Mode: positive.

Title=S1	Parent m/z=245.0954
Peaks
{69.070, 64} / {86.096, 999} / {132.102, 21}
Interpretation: Ion C10H17N2O3S+, likely [M+H]+ of C10H16N2O3S; structure open. Likely class: Carboxylic acids and derivatives. The spectrum may be mixed. Retention time: 1.8 min. Collision energy 50.
Structure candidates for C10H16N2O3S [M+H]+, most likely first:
Cyclo(L-Pro-OMet), C[S+]([O-])CCC1NC(=O)C2CCCN2C1=O: 0.15
not listed: 0.85
Peak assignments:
69.070 C5H9+
86.096 C5H12N+

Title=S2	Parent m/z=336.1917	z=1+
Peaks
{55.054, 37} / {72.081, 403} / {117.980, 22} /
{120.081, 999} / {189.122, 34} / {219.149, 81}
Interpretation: Ion C17H26N3O4+, likely [M+H]+ of C17H25N3O4; structure open. Retention time: 1.8 min. Collision energy 50.
Structure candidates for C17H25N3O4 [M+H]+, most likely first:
Phe-Val-Ala, CC(NC(=O)C(NC(=O)C(N)Cc1ccccc1)C(C)C)C(=O)O: 0.30
Val-Phe-Ala, CC(NC(=O)C(Cc1ccccc1)NC(=O)C(N)C(C)C)C(=O)O: 0.09
Val-Ala-Phe, CC(NC(=O)C(N)C(C)C)C(=O)NC(Cc1ccccc1)C(=O)O: 0.04
not listed: 0.57
Peak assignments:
72.081 C4H10N+
120.081 C8H10N+
219.149 C13H19N2O+

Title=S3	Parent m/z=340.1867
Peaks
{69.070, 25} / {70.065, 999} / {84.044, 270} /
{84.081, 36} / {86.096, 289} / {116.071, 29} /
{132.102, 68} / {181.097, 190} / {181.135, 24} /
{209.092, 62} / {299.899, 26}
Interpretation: Tentatively CCC(C)C(NC(=O)C1CCC(=O)N1)C(=O)N1CCCC1C(=O)O or a related isomer (C16H25N3O5, [M+H]+). Retention time: 1.8 min. Collision energy 50.
Structure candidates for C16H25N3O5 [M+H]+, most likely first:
CCC(C)C(NC(=O)C1CCC(=O)N1)C(=O)N1CCCC1C(=O)O: 0.06
CC(C)CC(NC(=O)C1CCCN1C(=O)C1CCC(=O)N1)C(=O)O (in silico): 0.03
CCC(C)C(NC(=O)C1CCCN1C(=O)C1CCC(=O)N1)C(=O)O (in silico): 0.03
not listed: 0.88
Peak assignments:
70.065 C4H8N+
84.044 C4H6NO+
86.096 C5H12N+
132.102 C6H14NO2+
181.097 C9H13N2O2+
209.092 C10H13N2O3+

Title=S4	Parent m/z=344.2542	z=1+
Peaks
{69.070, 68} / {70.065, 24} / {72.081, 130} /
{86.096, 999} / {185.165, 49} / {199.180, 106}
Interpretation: Tentatively Leu-Ile-Val, CCC(C)C(NC(=O)C(N)CC(C)C)C(=O)NC(C(=O)O)C(C)C or a related isomer (C17H33N3O4, [M+H]+). Retention time: 1.8 min. Collision energy 50.
Structure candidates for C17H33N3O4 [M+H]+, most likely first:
Ile-Ile-Val, CCC(C)C(N)C(=O)NC(C(=O)NC(C(=O)O)C(C)C)C(C)CC: 0.18
Leu-Ile-Val, CCC(C)C(NC(=O)C(N)CC(C)C)C(=O)NC(C(=O)O)C(C)C: 0.07
Ile-Leu-Val, CCC(C)C(N)C(=O)NC(CC(C)C)C(=O)NC(C(=O)O)C(C)C: 0.07
Leu-Leu-Val, CC(C)CC(N)C(=O)NC(CC(C)C)C(=O)NC(C(=O)O)C(C)C: 0.05
not listed: 0.63
Peak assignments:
69.070 C5H9+
72.081 C4H10N+
86.096 C5H12N+
185.165 C10H21N2O+
199.180 C11H23N2O+

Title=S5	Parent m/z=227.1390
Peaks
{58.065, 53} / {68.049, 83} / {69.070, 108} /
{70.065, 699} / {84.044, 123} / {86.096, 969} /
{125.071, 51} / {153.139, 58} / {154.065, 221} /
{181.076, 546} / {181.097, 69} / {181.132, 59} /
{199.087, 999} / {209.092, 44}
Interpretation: Best ion formula, uncertain: C11H19N2O3+. A better scan would help confirm this. The spectrum may be mixed. Retention time: 1.8 min. Collision energy 50.
Peak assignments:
58.065 C3H8N+
68.049 C4H6N+
69.070 C5H9+
70.065 C4H8N+
84.044 C4H6NO+
86.096 C5H12N+
125.071 C6H9N2O+
153.139 C9H17N2+ (C2H2O3 lost)
181.097 C9H13N2O2+ (C2H6O lost)

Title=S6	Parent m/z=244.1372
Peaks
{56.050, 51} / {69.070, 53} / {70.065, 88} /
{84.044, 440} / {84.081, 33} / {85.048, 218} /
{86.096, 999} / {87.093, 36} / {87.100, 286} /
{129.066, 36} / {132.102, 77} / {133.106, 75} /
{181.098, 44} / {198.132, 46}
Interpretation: The ion is C11H19N2O4+. What was isolated is the M+1 isotope of that ion. Retention time: 1.8 min. Collision energy 50.

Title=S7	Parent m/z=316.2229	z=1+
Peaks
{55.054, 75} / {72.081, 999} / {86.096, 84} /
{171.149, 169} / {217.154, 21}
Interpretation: Likely CC(C)C(N)C(=O)NC(C(=O)NC(C(=O)O)C(C)C)C(C)C or a close isomer (C15H29N3O4, [M+H]+). Likely class: Polypeptides. Retention time: 1.8 min. Collision energy 50.
Structure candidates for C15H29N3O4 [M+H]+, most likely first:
CC(C)C(N)C(=O)NC(C(=O)NC(C(=O)O)C(C)C)C(C)C: 0.77
not listed: 0.23
Peak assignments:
55.054 C4H7+
72.081 C4H10N+
86.096 C5H12N+
171.149 C9H19N2O+

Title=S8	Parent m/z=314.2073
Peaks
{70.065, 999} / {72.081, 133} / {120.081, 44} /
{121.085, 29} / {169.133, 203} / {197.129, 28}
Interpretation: Tentatively Pro-Val-Val, CC(C)C(NC(=O)C(NC(=O)C1CCCN1)C(C)C)C(=O)O or a related isomer (C15H27N3O4, [M+H]+). Retention time: 1.8 min. Collision energy 50.
Structure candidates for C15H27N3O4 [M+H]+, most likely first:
Pro-Val-Val, CC(C)C(NC(=O)C(NC(=O)C1CCCN1)C(C)C)C(=O)O: 0.67
not listed: 0.33
Peak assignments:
70.065 C4H8N+
72.081 C4H10N+
120.081 C8H10N+
169.133 C9H17N2O+

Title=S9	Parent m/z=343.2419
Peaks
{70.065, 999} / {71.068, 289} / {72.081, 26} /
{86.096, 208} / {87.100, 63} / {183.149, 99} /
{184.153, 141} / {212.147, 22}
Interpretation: Tentatively diprotin A, CCC(C)C(N)C(=O)N1CCCC1C(=O)NC(C(=O)O)C(C)CC or a related isomer (C17H31N3O4, [M+H]+). Likely class: Carboxylic acids and derivatives. What was isolated is the M+1 isotope of that ion. Retention time: 1.8 min. Collision energy 50.

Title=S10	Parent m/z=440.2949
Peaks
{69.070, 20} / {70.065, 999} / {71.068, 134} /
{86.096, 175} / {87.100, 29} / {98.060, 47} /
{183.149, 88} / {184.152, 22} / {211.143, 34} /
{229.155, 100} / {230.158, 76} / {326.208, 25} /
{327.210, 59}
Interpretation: Ion C22H39N4O5+, likely [M+H]+ of C22H38N4O5; structure open. Likely class: Polypeptides. What was isolated is the M+1 isotope of that ion. Retention time: 1.8 min. Collision energy 50.

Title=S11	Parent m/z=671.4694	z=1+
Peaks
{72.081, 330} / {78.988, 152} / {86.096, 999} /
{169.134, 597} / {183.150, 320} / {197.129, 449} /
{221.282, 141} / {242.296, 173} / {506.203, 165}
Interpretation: By mass alone: 169.134 C9H17N2O+, 86.096 C5H12N+, 72.081 C4H10N+. Tentative formulas, best first: C33H63N6O8+ (58% of fragment height). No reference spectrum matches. Retention time: 1.8 min. Collision energy 50.

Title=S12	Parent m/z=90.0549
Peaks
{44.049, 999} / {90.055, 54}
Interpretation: Ion C3H8NO2+, likely [M+H]+ of C3H7NO2; structure open. Retention time: 1.9 min. Collision energy 50.
Structure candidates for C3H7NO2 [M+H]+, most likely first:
Alanine, CC(N)C(=O)O: 0.34
Sarcosine, CNCC(=O)O: 0.04
beta-Alanine, NCCC(=O)O: 0.03
not listed: 0.59
Peak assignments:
44.049 C2H6N+ (CH2O2 lost)
90.055 precursor

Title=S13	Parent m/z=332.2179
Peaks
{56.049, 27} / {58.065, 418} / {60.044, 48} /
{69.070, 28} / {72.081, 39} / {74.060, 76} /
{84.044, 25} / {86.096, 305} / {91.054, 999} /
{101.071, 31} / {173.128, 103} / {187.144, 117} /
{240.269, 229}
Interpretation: Ion C15H30N3O5+, likely [M+H]+ of C15H29N3O5; structure open. A better scan would help confirm this. The spectrum may be mixed. Retention time: 1.9 min. Collision energy 50.
Structure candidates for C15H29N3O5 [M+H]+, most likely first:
Ile-Thr-Val, CCC(C)C(N)C(=O)NC(C(=O)NC(C(=O)O)C(C)C)C(C)O: 0.45
Leu-Thr-Val, CC(C)CC(N)C(=O)NC(C(=O)NC(C(=O)O)C(C)C)C(C)O: 0.07
not listed: 0.48
Peak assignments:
58.065 C3H8N+
60.044 C2H6NO+
74.060 C3H8NO+
86.096 C5H12N+
91.054 C7H7+
173.128 C8H17N2O2+
187.144 C9H19N2O2+

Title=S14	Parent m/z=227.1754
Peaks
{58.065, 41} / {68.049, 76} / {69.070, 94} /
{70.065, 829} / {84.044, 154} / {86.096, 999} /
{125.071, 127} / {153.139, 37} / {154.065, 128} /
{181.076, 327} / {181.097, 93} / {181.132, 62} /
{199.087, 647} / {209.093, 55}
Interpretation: Ion C12H23N2O2+, likely [M+H]+ of C12H22N2O2; structure open. A better scan would help confirm this. The spectrum may be mixed. Retention time: 1.9 min. Collision energy 50.
Peak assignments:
58.065 C3H8N+
68.049 C4H6N+
69.070 C5H9+
70.065 C4H8N+
84.044 C4H6NO+
86.096 C5H12N+
125.071 C6H9N2O+

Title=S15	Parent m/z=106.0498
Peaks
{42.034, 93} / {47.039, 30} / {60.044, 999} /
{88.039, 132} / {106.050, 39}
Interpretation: Tentatively SERINE, NC(CO)C(=O)O or a related isomer (C3H7NO3, [M+H]+). Likely class: Carboxylic acids and derivatives. Retention time: 1.9 min. Collision energy 50.
Structure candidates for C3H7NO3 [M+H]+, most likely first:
SERINE, NC(CO)C(=O)O: 0.42
not listed: 0.58
Peak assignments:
42.034 C2H4N+ (CH2O2 + H2O lost)
60.044 C2H6NO+ (CH2O2 lost)
88.039 C3H6NO2+ (H2O lost)
106.050 precursor

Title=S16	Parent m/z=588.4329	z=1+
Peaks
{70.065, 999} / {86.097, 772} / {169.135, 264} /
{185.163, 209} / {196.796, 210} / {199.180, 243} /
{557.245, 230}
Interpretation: By mass alone: 86.097 C5H12N+, 70.065 C4H8N+. No confident formula. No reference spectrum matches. Retention time: 1.9 min. Collision energy 50.

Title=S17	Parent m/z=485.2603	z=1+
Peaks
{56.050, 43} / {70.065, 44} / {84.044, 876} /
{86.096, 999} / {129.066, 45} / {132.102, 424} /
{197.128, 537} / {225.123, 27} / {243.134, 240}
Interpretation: Best ion formula, uncertain: C22H37N4O8+. Likely class: Carboxylic acids and derivatives. Retention time: 1.9 min. Collision energy 50.
Structure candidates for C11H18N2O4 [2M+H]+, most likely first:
Pyroglutamylleucine, CC(C)CC(NC(=O)C1CCC(=O)N1)C(=O)O: 0.30
CC(C)CC1NC(=O)C(CCC(=O)O)NC1=O: 0.09
PyroglutamylIsoleucine, CCC(C)C(NC(=O)C1CCC(=O)N1)C(=O)O: 0.05
not listed: 0.56
Peak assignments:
56.050 C3H6N+
70.065 C4H8N+
84.044 C4H6NO+
86.096 C5H12N+
129.066 C5H9N2O2+
132.102 C6H14NO2+
197.128 C10H17N2O2+
243.134 C11H19N2O4+

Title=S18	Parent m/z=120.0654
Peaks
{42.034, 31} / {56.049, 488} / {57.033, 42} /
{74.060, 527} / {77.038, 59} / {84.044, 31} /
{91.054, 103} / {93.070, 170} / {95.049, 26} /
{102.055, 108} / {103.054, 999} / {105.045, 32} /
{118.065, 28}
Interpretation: The ion is C4H10NO3+. Retention time: 1.9 min. Collision energy 50.

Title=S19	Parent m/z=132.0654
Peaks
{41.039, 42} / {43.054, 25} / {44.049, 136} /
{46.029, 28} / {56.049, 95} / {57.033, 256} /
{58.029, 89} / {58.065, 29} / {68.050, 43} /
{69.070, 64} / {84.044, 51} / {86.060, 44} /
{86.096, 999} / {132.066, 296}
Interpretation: The ion is C5H10NO3+. Some main peaks are unassigned, so the spectrum may be mixed. The spectrum may be mixed. Retention time: 1.9 min. Collision energy 50.

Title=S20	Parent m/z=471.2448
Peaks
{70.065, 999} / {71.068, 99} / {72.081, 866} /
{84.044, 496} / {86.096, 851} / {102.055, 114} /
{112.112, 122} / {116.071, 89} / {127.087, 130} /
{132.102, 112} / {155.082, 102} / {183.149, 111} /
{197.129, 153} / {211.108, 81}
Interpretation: Ion C21H35N4O8+, likely [M+H]+ of C21H34N4O8; structure open. Retention time: 1.9 min. Collision energy 50.
Structure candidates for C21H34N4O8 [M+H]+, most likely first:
CCC(C)C(NC(=O)C1CCC(=O)N1)C(=O)NC(C(=O)NC(CCC(=O)O)C(=O)O)C(C)C (in silico): 0.15
CC(C)CC(NC(=O)C1CCC(=O)N1)C(=O)NC(C(=O)NC(CCC(=O)O)C(=O)O)C(C)C (in silico): 0.03
not listed: 0.82
Peak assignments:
70.065 C4H8N+
72.081 C4H10N+
84.044 C4H6NO+
86.096 C5H12N+
102.055 C4H8NO2+
112.112 C7H14N+
116.071 C5H10NO2+
127.087 C6H11N2O+
132.102 C6H14NO2+
155.082 C7H11N2O2+
183.149 C10H19N2O+
197.129 C10H17N2O2+
211.108 C10H15N2O3+

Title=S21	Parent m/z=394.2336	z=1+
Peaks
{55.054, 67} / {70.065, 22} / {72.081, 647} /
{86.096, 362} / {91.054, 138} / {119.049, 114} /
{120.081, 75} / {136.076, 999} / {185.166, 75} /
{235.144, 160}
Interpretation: Tentatively Tyr-Val-Leu, CC(C)CC(NC(=O)C(NC(=O)C(N)Cc1ccc(O)cc1)C(C)C)C(=O)O or a related isomer (C20H31N3O5, [M+H]+). Retention time: 1.9 min. Collision energy 50.
Structure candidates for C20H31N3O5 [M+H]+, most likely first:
Tyr-Val-Leu, CC(C)CC(NC(=O)C(NC(=O)C(N)Cc1ccc(O)cc1)C(C)C)C(=O)O: 0.25
Tyr-Val-Ile, CCC(C)C(NC(=O)C(NC(=O)C(N)Cc1ccc(O)cc1)C(C)C)C(=O)O: 0.07
not listed: 0.68
Peak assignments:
55.054 C4H7+
72.081 C4H10N+
86.096 C5H12N+
91.054 C7H7+
119.049 C8H7O+
120.081 C8H10N+
136.076 C8H10NO+
235.144 C13H19N2O2+

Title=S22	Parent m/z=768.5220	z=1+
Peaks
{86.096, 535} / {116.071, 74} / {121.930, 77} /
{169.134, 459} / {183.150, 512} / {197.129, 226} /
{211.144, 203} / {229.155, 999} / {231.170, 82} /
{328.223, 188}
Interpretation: By mass alone: 169.134 C9H17N2O+, 86.096 C5H12N+. No confident formula. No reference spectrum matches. Retention time: 1.9 min. Collision energy 50.

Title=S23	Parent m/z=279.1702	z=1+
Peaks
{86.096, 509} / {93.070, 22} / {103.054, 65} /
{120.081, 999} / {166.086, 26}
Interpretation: Tentatively H-Phe-Leu-OH, CC(C)CC(NC(=O)C(N)Cc1ccccc1)C(=O)O or a related isomer (C15H22N2O3, [M+H]+). Likely class: Carboxylic acids and derivatives. Retention time: 1.9 min. Collision energy 50.
Peak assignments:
86.096 C5H12N+
103.054 C8H7+
120.081 C8H10N+

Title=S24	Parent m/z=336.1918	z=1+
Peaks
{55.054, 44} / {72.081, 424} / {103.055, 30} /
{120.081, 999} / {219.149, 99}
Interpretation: Ion C17H26N3O4+, likely [M+H]+ of C17H25N3O4; structure open. Retention time: 1.9 min. Collision energy 50.
Structure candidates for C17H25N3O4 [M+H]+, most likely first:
Phe-Val-Ala, CC(NC(=O)C(NC(=O)C(N)Cc1ccccc1)C(C)C)C(=O)O: 0.30
Val-Phe-Ala, CC(NC(=O)C(Cc1ccccc1)NC(=O)C(N)C(C)C)C(=O)O: 0.09
Val-Ala-Phe, CC(NC(=O)C(N)C(C)C)C(=O)NC(Cc1ccccc1)C(=O)O: 0.04
not listed: 0.57
Peak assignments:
55.054 C4H7+
72.081 C4H10N+
120.081 C8H10N+
219.149 C13H19N2O+

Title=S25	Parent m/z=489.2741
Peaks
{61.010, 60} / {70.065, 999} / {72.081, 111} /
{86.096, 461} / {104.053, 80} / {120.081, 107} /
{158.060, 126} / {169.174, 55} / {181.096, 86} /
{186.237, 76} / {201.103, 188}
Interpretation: By mass alone: 120.081 C8H10N+, 86.096 C5H12N+, 72.081 C4H10N+, 70.065 C4H8N+. No confident formula. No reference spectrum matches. Retention time: 1.9 min. Collision energy 50.

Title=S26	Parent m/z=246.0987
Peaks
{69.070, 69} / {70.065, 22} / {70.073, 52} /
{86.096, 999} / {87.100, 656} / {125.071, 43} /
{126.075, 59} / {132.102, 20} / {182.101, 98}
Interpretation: Ion C10H17N2O3S+, likely [M+H]+ of C10H16N2O3S; structure open. Likely class: Carboxylic acids and derivatives. What was isolated is the M+1 isotope of that ion. The spectrum may be mixed. Retention time: 1.9 min. Collision energy 50.

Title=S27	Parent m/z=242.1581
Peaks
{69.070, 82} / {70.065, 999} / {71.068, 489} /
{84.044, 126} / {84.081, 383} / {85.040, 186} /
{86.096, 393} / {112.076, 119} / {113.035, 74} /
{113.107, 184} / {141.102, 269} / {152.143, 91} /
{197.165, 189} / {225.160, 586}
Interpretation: Best ion formula, uncertain: C12H21N2O3+. What was isolated is the M+1 isotope of that ion. The spectrum may be mixed. Retention time: 1.9 min. Collision energy 50.

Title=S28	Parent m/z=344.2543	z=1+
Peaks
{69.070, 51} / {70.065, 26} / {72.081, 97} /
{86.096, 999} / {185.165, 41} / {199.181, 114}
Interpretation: Tentatively Leu-Ile-Val, CCC(C)C(NC(=O)C(N)CC(C)C)C(=O)NC(C(=O)O)C(C)C or a related isomer (C17H33N3O4, [M+H]+). Retention time: 1.9 min. Collision energy 50.
Structure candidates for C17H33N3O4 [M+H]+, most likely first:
Ile-Ile-Val, CCC(C)C(N)C(=O)NC(C(=O)NC(C(=O)O)C(C)C)C(C)CC: 0.18
Leu-Ile-Val, CCC(C)C(NC(=O)C(N)CC(C)C)C(=O)NC(C(=O)O)C(C)C: 0.07
Ile-Leu-Val, CCC(C)C(N)C(=O)NC(CC(C)C)C(=O)NC(C(=O)O)C(C)C: 0.07
Leu-Leu-Val, CC(C)CC(N)C(=O)NC(CC(C)C)C(=O)NC(C(=O)O)C(C)C: 0.05
not listed: 0.63
Peak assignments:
69.070 C5H9+
72.081 C4H10N+
86.096 C5H12N+
185.165 C10H21N2O+
199.181 C11H23N2O+

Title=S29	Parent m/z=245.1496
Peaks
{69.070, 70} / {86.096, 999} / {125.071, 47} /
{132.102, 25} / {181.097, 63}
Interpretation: Ion C11H21N2O4+, likely [M+H]+ of C11H20N2O4; structure open. Likely class: Carboxylic acids and derivatives. The spectrum may be mixed. Retention time: 1.9 min. Collision energy 50.
Peak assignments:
69.070 C5H9+
86.096 C5H12N+
125.071 C6H9N2O+
181.097 C9H13N2O2+ (C2H8O2 lost)

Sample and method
Mass spectrometer: Thermo Orbitrap Exploris 240
Sample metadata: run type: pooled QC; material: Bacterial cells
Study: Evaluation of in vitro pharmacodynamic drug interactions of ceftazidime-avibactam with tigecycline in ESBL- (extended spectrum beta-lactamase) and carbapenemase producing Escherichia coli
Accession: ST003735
